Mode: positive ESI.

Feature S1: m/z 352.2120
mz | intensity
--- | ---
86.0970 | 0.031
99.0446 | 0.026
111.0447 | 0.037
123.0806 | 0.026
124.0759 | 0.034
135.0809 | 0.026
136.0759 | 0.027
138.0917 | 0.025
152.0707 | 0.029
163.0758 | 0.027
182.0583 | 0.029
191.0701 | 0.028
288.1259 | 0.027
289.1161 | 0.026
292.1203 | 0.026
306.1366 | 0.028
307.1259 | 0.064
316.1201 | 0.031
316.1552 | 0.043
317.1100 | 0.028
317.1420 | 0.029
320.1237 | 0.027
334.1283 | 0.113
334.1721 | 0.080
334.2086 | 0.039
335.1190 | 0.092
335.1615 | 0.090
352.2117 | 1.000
Ion formula probably C19H30NO5+. Retention 3.2 min.

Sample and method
Source given for the study: environmental samples
Instrument: Q Exactive
Extract: solid-phase extraction, PPL cartridge
Material: seawater dissolved organic matter
Setting: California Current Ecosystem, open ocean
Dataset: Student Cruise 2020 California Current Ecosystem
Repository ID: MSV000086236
